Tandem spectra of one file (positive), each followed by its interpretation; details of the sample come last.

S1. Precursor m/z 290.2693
57.071,3 C4H9+; 70.066,9 C4H8N+; 88.076,18 C4H10NO+; 102.092,10 C5H12NO+ (loss of C11H24O2); 170.096,5; 228.232,48 C14H30NO+ (loss of C2H6O2); 229.236,5; 230.118,7; 272.259,4 C16H34NO2+ (loss of H2O); 290.269,100 C16H36NO3+ (precursor)
ID: [M+H]+ of C16H35NO3; probably 2-[decyl-[2-(2-hydroxyethoxy)ethyl]amino]ethanol, CCCCCCCCCCN(CCO)CCOCCO or a near isomer. (p = 0.70). Observed at 2.0 min.
Structure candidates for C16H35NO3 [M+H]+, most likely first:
  2-[decyl-[2-(2-hydroxyethoxy)ethyl]amino]ethanol, CCCCCCCCCCN(CCO)CCOCCO: 0.70
  not listed: 0.30

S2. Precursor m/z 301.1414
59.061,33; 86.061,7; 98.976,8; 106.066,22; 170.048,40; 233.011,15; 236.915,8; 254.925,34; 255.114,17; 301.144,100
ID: Fragments with one fitting formula: 106.066 C7H8N+, 86.061 C4H8NO+, 59.061 C2H7N2+. Observed at 2.0 min.

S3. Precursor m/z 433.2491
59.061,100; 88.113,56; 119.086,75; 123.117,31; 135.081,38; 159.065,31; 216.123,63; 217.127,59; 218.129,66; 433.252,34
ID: The ion at 217.127 would be the monomer if this is a proton-bound dimer. Fragments with one fitting formula: 123.117 C9H15+, 119.086 C9H11+, 88.113 C5H14N+, 59.061 C2H7N2+. Observed at 2.0 min.

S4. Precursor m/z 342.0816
59.061,13 C2H7N2+; 168.069,8; 176.026,6; 203.038,33; 296.053,7; 297.060,9 C17H11ClFN2+ (loss of CH3NO); 301.142,50; 324.070,72 C18H12ClFN3+ (loss of H2O); 325.074,8; 342.081,100 C18H14ClFN3O+ (precursor)
ID: [M+H]+ of C18H13ClFN3O; best candidate, uncertain: alpha-Hydroxymidazolam, OCc1ncc2n1-c1ccc(Cl)cc1C(c1ccccc1F)=NC2. (p = 0.66). Observed at 2.0 min.
Structure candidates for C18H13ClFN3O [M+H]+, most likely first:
  alpha-Hydroxymidazolam, OCc1ncc2n1-c1ccc(Cl)cc1C(c1ccccc1F)=NC2: 0.66
  4-hydroxymidazolam, Cc1ncc2n1-c1ccc(Cl)cc1C(c1ccccc1F)=NC2O: 0.10
  not listed: 0.24

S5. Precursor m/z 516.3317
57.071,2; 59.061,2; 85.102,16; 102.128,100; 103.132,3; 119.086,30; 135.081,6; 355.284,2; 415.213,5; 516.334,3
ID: Candidate ion formulas, none certain: C30H46NO6+ (87% of fragment height). Under C30H46NO6+: main product ions: 415.213 C24H31O6+, 135.081 C9H11O+, 119.086 C9H11+, 102.128 C6H16N+, 85.102 C6H13+. Observed at 2.0 min.

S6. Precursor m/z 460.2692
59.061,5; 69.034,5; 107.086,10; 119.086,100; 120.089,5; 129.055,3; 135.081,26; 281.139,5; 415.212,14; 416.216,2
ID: Losses from the precursor: C2H7N to 415.212. Fragments with one fitting formula: 119.086 C9H11+, 107.086 C8H11+. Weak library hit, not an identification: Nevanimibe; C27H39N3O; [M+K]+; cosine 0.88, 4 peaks. Observed at 2.0 min.

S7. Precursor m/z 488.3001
57.071,5 C4H9+; 59.061,9; 74.097,100 C4H12N+; 88.113,7 C5H14N+; 102.128,13 C6H16N+; 107.086,4 C8H11+; 119.086,98 C9H11+; 135.081,14 C9H11O+; 281.140,3; 415.213,10 C22H32NaO6+ (loss of C4H11N)
ID: [M+Na]+ of C26H43NO6; best candidate, uncertain: glycocholic acid, CC(CCC(=O)NCC(=O)O)C1CCC2C3C(O)CC4CC(O)CCC4(C)C3CC(O)C12C. This ion alone may not settle the call. (p = 0.66). Observed at 2.0 min.

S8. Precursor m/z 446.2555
59.061,41; 69.034,7 C4H5O+; 107.086,14 C8H11+; 119.086,100 C9H11+; 120.089,5; 135.081,35 C9H11O+; 149.024,28 C8H5O3+; 167.034,4; 281.139,6 C15H21O5+ (loss of C10H15NO); 415.212,12 C24H31O6+ (loss of CH5N)
ID: C25H36NO6+; most likely C25H32O6 as [M+NH4]+. No structure assigned. This scan alone may not settle the call. (p = 0.81). Observed at 2.0 min.
Structure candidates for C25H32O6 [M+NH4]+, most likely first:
  Cc1ccc(C2OC(C(O)CO)C3OC(c4ccc(C)c(C)c4)OC(C)C3O2)cc1C: 0.11
  Cc1ccc(C2OC3COC(c4ccc(C(C)C)cc4)OC3C(C(O)CO)O2)cc1C: 0.07
  Cc1ccc(C2OCC3OC(c4ccc(C(C)C)cc4)OC(C(O)CO)C3O2)cc1C: 0.04
  not listed: 0.78

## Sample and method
Organism or sample type: Homo sapiens
Acquired on: Q-Exactive
Study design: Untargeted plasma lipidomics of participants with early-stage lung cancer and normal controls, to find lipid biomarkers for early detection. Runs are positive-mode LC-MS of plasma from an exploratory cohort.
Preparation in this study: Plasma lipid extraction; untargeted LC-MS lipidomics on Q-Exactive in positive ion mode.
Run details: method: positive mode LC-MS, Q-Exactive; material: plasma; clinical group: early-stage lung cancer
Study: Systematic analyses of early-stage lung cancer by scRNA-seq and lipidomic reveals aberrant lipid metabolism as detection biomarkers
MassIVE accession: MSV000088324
